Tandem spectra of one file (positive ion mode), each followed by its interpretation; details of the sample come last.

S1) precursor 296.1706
103.0391 (100, C4H7O3+), 89.0598 (44, C4H9O2+), 87.0442 (35, C4H7O2+), 131.0704 (27, C6H11O3+), 279.1453 (26), 133.0861 (16, C6H13O3+), 175.0967 (15, C8H15O4+), 147.0653 (13, C6H11O4+), 177.1124 (12, C8H17O4+), 278.1037 (11), 251.1496 (10, C11H23O6+), 191.0917 (8, C8H15O5+), 278.1404 (8), 269.1596 (7, C11H25O7+), 103.0754 (7, C5H11O2+), 278.1764 (6), 163.0969 (5, C7H15O4+), 233.1388 (5, C11H21O5+)
Identity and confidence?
Tentatively 1,4,7,10,13,16-hexaoxacyclooctadecan-2-one, O=C1COCCOCCOCCOCCOCCO1 (C12H22O7, [M+NH4]+). Retention time: 3.6 min.
Possible structures for C12H22O7 [M+NH4]+ (probability): 0.65 1,4,7,10,13,16-hexaoxacyclooctadecan-2-one, O=C1COCCOCCOCCOCCOCCO1; 0.35 other

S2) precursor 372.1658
99.0442 (100, C5H7O2+), 103.0391 (67, C4H7O3+), 337.1321 (48), 319.1208 (34), 89.0598 (33, C4H9O2+), 291.1253 (28), 355.1430 (27), 273.1144 (22), 117.0548 (20, C5H9O3+), 337.0945 (19), 133.0861 (19, C6H13O3+), 309.1369 (18), 245.1174 (13, C15H17O3+), 301.1099 (13), 291.0893 (11), 309.0997 (11), 319.1569 (11), 87.0442 (10, C4H7O2+)
What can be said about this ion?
Ion C17H26NO8+, likely [M+NH4]+ of C17H22O8; structure open. This scan alone may not settle the call. Retention time: 3.6 min.

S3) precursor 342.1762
113.0597 (100, C6H9O2+), 103.0390 (94, C4H7O3+), 117.0546 (39, C5H9O3+), 89.0598 (16, C4H9O2+), 87.0442 (14, C4H7O2+), 147.0652 (10, C6H11O4+), 131.0703 (7, C6H11O3+), 307.1181 (7), 133.0859 (6, C6H13O3+), 325.1309 (5), 191.0914 (4, C8H15O5+), 177.1122 (4, C8H17O4+), 163.0967 (4), 103.0753 (4), 261.1125 (4), 161.0812 (4), 289.1073 (4), 307.1783 (3)
Best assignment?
Ion C13H28NO9+, likely [M+NH4]+ of C13H24O9; structure open. This scan alone may not settle the call. Retention time: 3.6 min.
Possible structures for C13H24O9 [M+NH4]+ (probability): 0.19 COC(=O)COCCOCCOCCOCCOCC(=O)O; 0.81 other

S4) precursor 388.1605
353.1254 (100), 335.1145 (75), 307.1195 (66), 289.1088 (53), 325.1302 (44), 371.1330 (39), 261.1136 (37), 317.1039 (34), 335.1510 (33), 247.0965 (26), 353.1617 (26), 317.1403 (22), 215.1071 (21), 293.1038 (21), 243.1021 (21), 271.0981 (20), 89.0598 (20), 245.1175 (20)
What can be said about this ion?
Ion C17H26NO9+, likely [M+NH4]+ of C17H22O9; structure open. Retention time: 3.6 min.

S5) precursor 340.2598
322.2492 (100, C18H32N3O2+), 340.2592 (90, C18H34N3O3+ (precursor)), 209.1650 (49, C12H21N2O+), 227.1756 (21, C12H23N2O2+), 114.0914 (20, C6H12NO+), 96.0809 (20, C6H10N+), 113.1074 (10, C6H13N2+), 322.1289 (6), 226.1916 (6, C12H24N3O+), 323.1147 (5), 305.1028 (5), 305.1394 (4), 323.1527 (4), 287.1277 (3), 228.1595 (2), 259.0965 (2), 277.1081 (2), 304.1197 (2)
Annotation?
Tentatively O=C1CCCCCNC(=O)CCCCCNC(=O)CCCCCN1 (C18H33N3O3, [M+H]+). Class: Lactams. Retention time: 3.6 min.
Possible structures (probability): 0.69 O=C1CCCCCNC(=O)CCCCCNC(=O)CCCCCN1 as [M+H]+; 0.03 6-[6-(6-aminohexanoylamino)hexanoylamino]hexanoic acid, NCCCCCC(=O)NCCCCCC(=O)NCCCCCC(=O)O as [M+H-H2O]+; 0.28 other

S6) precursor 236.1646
236.1647 (100, C14H22NO2+ (precursor)), 204.1021 (21), 218.1541 (21, C14H20NO+), 218.1200 (4), 176.1069 (4, C11H14NO+), 190.1225 (3, C12H16NO+), 114.0916 (3, C6H12NO+), 119.0857 (2, C9H11+), 218.0818 (2), 204.0654 (2), 96.0808 (2, C6H10N+), 152.1069 (1, C9H14NO+), 105.0699 (1, C8H9+), 190.0854 (1), 164.1071 (1, C10H14NO+), 113.0599 (1, C6H9O2+), 208.1693 (1, C13H22NO+), 176.0697 (1)
What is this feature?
The ion is C14H22NO2+. Retention time: 3.7 min.

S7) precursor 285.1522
285.1522 (100, C15H25O3S+ (precursor)), 119.0856 (14, C9H11+), 225.1310 (12, C13H21OS+), 91.0543 (5, C7H7+), 97.0649 (4, C6H9O+), 195.1379 (4, C12H19O2+), 177.1275 (4, C12H17O+), 159.1170 (3, C12H15+), 93.0700 (3, C7H9+), 268.1175 (3), 149.0963 (3, C10H13O+), 131.0857 (3, C10H11+), 117.0700 (2, C9H9+), 152.0651 (2, C9H12S+•), 113.0598 (2, C6H9O2+), 133.1013 (2, C10H13+), 105.0700 (2, C8H9+), 111.0805 (2, C7H11O+)
What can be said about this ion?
Best ion formula, uncertain: C15H25O3S+. Retention time: 3.7 min.

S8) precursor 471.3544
471.3545 (100, C24H47N4O5+ (precursor)), 100.1122 (36, C6H14N+), 210.1490 (27, C12H20NO2+), 209.1650 (17, C12H21N2O+), 453.3437 (9, C24H45N4O4+), 182.1540 (6, C11H20NO+), 227.1756 (5, C12H23N2O2+), 245.1861 (4, C12H25N2O3+), 228.1596 (4, C12H22NO3+), 337.2125 (3), 128.0707 (3, C6H10NO2+), 343.3070 (3, C18H39N4O2+), 435.3329 (3, C24H43N4O3+), 226.1915 (2, C12H24N3O+), 83.0857 (2, C6H11+), 326.2801 (2, C18H36N3O2+), 111.0442 (2, C6H7O2+), 336.2278 (2)
What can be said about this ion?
[M+H]+ of C24H46N4O5; a weak lead is NCCCCCCNC(=O)CCCCC(=O)NCCCCCCNC(=O)CCCCC(=O)O or something close to it. Retention time: 3.7 min.
Possible structures for C24H46N4O5 [M+H]+ (probability): 0.40 NCCCCCCNC(=O)CCCCC(=O)NCCCCCCNC(=O)CCCCC(=O)O; 0.60 other

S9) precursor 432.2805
89.0598 (100, C4H9O2+ (piece *CCOCCO)), 133.0860 (70, C6H13O3+ (piece *CCOCCOCCO)), 177.1123 (18, C8H17O4+ (piece *CCOCCOCCOCCO)), 415.2540 (17, C18H39O10+), 87.0442 (6, C4H7O2+), 221.1385 (3), 131.0704 (2), 371.2280 (2)
Which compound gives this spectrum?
Likely Nonaethylene glycol, OCCOCCOCCOCCOCCOCCOCCOCCOCCO (C18H38O10, [M+NH4]+). Class: Organooxygen compounds. Retention time: 3.7 min.
Possible structures for C18H38O10 [M+NH4]+ (probability): 0.88 Nonaethylene glycol, OCCOCCOCCOCCOCCOCCOCCOCCOCCO; 0.12 other

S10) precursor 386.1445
351.1447 (100), 351.1071 (92, C17H19O8+), 333.1336 (79), 103.0391 (73, C4H7O3+), 305.1387 (52), 287.1281 (50), 369.1186 (50, C17H21O9+), 333.0966 (49, C17H17O7+), 305.1021 (48, C16H17O6+), 323.1129 (47, C16H19O7+), 369.1558 (42), 315.1229 (33), 259.0969 (29, C15H15O4+), 287.0919 (27, C16H15O5+), 277.1072 (26, C15H17O5+), 259.1329 (25, C16H19O3+), 245.1172 (23, C15H17O3+), 291.1229 (20, C16H19O5+)
What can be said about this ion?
Ion C17H24NO9+, likely [M+NH4]+ of C17H20O9; structure open. Retention time: 3.7 min.

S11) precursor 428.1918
393.1178 (100), 393.1556 (85, C20H25O8+), 375.1449 (81, C20H23O7+), 347.1125 (77, C18H19O7+), 375.1064 (61), 347.1498 (57, C19H23O6+), 329.1389 (55, C19H21O5+), 411.1201 (55), 365.1237 (51, C18H21O8+), 329.1020 (44, C18H17O6+), 357.1339 (42, C20H21O6+), 301.1072 (36, C17H17O5+), 411.1697 (32), 319.1179 (29, C17H19O6+), 311.1281 (26, C19H19O4+), 301.1436 (25, C18H21O4+), 315.1233 (24, C18H19O5+), 357.0965 (23)
Annotation?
Ion C20H30NO9+, likely [M+NH4]+ of C20H26O9; structure open. Retention time: 3.8 min.

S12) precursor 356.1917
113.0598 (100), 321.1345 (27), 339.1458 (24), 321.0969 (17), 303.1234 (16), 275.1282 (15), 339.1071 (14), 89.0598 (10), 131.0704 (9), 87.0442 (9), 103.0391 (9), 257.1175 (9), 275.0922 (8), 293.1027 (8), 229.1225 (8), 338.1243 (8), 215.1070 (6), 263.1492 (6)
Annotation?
Best ion formula, uncertain: C14H30NO9+. The call may need more than this one scan. Retention time: 3.9 min.

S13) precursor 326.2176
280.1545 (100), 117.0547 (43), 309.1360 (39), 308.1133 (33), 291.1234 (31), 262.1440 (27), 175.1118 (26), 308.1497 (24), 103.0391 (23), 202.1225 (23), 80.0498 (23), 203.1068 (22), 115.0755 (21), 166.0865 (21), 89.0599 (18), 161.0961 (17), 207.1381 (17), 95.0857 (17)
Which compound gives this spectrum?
The ion is C14H32NO7+. This scan alone may not settle the call. Retention time: 3.9 min.

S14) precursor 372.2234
117.0547 (100, C5H9O3+), 89.0598 (34, C4H9O2+), 133.0860 (26, C6H13O3+), 337.1285 (15), 355.1960 (10, C15H31O9+), 161.0811 (10, C7H13O4+), 319.1178 (9), 291.1229 (8), 355.1389 (8), 309.1337 (6), 177.1125 (5, C8H17O4+), 273.1123 (5), 319.1544 (5), 245.1175 (4), 337.1651 (4), 337.0916 (3), 87.0442 (3), 301.1073 (3)
What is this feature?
[M+NH4]+ of C15H30O9; a weak lead is COC(=O)COCCOCCOCCOCCOCCOCCO or something close to it. Class: Carboxylic acids and derivatives. Retention time: 3.9 min.
Possible structures for C15H30O9 [M+NH4]+ (probability): 0.17 COC(=O)COCCOCCOCCOCCOCCOCCO; 0.04 O=C(O)CCOCCOCCOCCOCCOCCOCCO; 0.79 other

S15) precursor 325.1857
103.0391 (100, C4H7O3+), 114.0915 (19), 131.1180 (19), 87.0442 (10, C4H7O2+), 89.0598 (8, C4H9O2+), 307.1252 (8), 308.1145 (6), 163.0966 (6, C7H15O4+), 308.1519 (6), 261.1111 (5), 133.0860 (5, C6H13O3+), 257.1863 (5), 127.0753 (5, C7H11O2+), 147.0652 (4, C6H11O4+), 215.1067 (4), 289.1101 (3), 233.1163 (3), 279.1276 (3)
Annotation?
Best ion formula, uncertain: C14H29O8+. Retention time: 4.0 min.

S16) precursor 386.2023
113.0598 (100, C6H9O2+), 117.0547 (50, C5H9O3+), 103.0390 (19, C4H7O3+), 133.0860 (19, C6H13O3+), 89.0598 (18, C4H9O2+), 87.0442 (11, C4H7O2+), 351.1441 (9), 129.0547 (7, C6H9O3+), 333.1334 (7), 351.1069 (6), 131.0704 (6, C6H11O3+), 161.0812 (6, C7H13O4+), 305.1385 (5), 99.0441 (5, C5H7O2+), 287.1277 (4), 369.1567 (4), 147.0652 (4, C6H11O4+), 305.1020 (4)
What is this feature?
[M+NH4]+ of C15H28O10; a weak lead is COC(=O)COCCOCCOCCOCCOCCOCC(=O)O or something close to it. Retention time: 4.0 min.
Possible structures for C15H28O10 [M+NH4]+ (probability): 0.27 COC(=O)COCCOCCOCCOCCOCCOCC(=O)O; 0.73 other

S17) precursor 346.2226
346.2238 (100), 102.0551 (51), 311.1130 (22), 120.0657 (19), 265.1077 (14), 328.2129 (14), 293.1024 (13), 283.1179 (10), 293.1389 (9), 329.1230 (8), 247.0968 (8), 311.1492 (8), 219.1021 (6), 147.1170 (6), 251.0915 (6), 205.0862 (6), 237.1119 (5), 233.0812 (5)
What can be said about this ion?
Ion C17H32NO6+, likely [M+H]+ of C17H31NO6; structure open. Retention time: 4.0 min.

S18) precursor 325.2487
103.0391 (100, C4H7O3+), 131.1180 (22, C6H15N2O+), 114.0915 (22, C6H12NO+), 325.2515 (20, C18H33N2O3+ (precursor)), 89.0599 (13), 87.0442 (10, C4H7O2+), 307.1252 (9), 261.1140 (6), 133.0861 (6), 308.1519 (6), 257.1862 (6, C13H25N2O3+), 308.1158 (6), 127.0755 (6, C7H11O2+), 147.0654 (5), 201.0915 (5), 275.1032 (5), 289.1095 (5), 173.0963 (5, C12H13O+)
Annotation?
Best ion formula, uncertain: C18H33N2O3+. This scan alone may not settle the call. Retention time: 4.0 min.

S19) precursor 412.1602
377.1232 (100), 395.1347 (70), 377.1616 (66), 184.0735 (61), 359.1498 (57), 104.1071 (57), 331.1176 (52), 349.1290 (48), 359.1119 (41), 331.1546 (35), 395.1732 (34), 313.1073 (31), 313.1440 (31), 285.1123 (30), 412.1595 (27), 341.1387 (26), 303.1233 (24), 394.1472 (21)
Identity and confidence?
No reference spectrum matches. No confident formula. Mass differences fit NH3 to 395.1347, H2O + NH3 to 377.1232. Low-mass fragments fit 104.1071 C5H14NO+. Retention time: 4.1 min.

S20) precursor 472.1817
437.1406 (100), 419.1290 (82), 391.1388 (72, C20H23O8+), 373.1281 (63, C20H21O7+), 409.1508 (46, C20H25O9+), 455.1551 (37, C21H27O11+), 401.1609 (36), 401.1217 (35), 345.1333 (35, C19H21O6+), 377.1233 (33, C19H21O8+), 359.1122 (33, C19H19O7+), 419.1762 (30), 327.1227 (29, C19H19O5+), 373.1661 (28), 313.1068 (28, C18H17O5+), 331.1179 (27, C18H19O6+), 285.1122 (25), 355.1170 (25, C20H19O6+)
What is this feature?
Ion C21H30NO11+, likely [M+NH4]+ of C21H26O11; structure open. Retention time: 4.1 min.

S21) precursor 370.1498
335.1125 (100, C17H19O7+), 335.1495 (98), 353.1234 (78, C17H21O8+), 317.1385 (63), 353.1607 (58), 289.1073 (51, C16H17O5+), 307.1178 (49, C16H19O6+), 289.1434 (47), 317.1021 (44, C17H17O6+), 271.1330 (35), 115.0755 (30, C6H11O2+), 243.1016 (28, C15H15O3+), 261.1125 (27, C15H17O4+), 243.1380 (25, C16H19O2+), 215.1073 (25, C14H15O2+), 89.0598 (25, C4H9O2+), 299.1281 (22), 271.0969 (22, C16H15O4+)
What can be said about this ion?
Ion C17H24NO8+, likely [M+NH4]+ of C17H20O8; structure open. Retention time: 4.1 min.

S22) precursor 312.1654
117.0547 (100, C5H9O3+), 127.0754 (73, C7H11O2+), 103.0390 (22, C4H7O3+), 295.1184 (22), 277.1077 (15), 294.1341 (12), 89.0598 (9, C4H9O2+), 87.0442 (9, C4H7O2+), 249.1124 (9), 231.1019 (8), 161.0811 (8, C7H13O4+), 131.0703 (7, C6H11O3+), 101.0598 (7, C5H9O2+), 277.1429 (7), 133.0860 (6, C6H13O3+), 259.0968 (6), 277.1659 (6), 203.1066 (6)
Which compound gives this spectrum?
Ion C12H26NO8+, likely [M+NH4]+ of C12H22O8; structure open. Retention time: 4.1 min.

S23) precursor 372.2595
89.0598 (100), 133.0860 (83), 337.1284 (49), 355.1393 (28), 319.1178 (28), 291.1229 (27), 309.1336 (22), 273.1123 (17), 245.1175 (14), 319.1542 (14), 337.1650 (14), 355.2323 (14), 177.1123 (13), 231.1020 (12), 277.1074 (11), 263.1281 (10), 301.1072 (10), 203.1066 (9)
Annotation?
Ion C16H38NO8+, likely [M+NH4]+ of C16H34O8; structure open. Some main peaks are unassigned, so the spectrum may be mixed. Retention time: 4.2 min.

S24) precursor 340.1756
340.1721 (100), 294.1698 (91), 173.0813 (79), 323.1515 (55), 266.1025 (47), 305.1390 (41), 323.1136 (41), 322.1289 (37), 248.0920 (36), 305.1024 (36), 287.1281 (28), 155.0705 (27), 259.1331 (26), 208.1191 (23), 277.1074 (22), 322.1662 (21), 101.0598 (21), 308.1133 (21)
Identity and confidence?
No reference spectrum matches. No confident formula. Mass differences fit H2O to 322.1662, H2O + NH3 to 305.1390, CH2O2 to 294.1698. Low-mass fragments fit 173.0813 C8H13O4+, 155.0705 C8H11O3+, 101.0598 C5H9O2+. Retention time: 4.2 min.

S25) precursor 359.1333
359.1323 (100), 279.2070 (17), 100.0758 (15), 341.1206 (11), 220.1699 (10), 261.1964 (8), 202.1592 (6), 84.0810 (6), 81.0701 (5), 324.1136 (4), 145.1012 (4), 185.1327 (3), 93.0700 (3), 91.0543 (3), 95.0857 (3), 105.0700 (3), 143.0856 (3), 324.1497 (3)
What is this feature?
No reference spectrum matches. No confident formula. Low-mass fragments fit 145.1012 C11H13+, 143.0856 C11H11+, 105.0700 C8H9+, 100.0758 C5H10NO+, 95.0857 C7H11+, 93.0700 C7H9+, 91.0543 C7H7+, 84.0810 C5H10N+, 81.0701 C6H9+. Retention time: 4.2 min.

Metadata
Source given for the study: Ocean Environmental Samples
Mass spectrometer: Q Exactive
Method: Q Exactive
Study: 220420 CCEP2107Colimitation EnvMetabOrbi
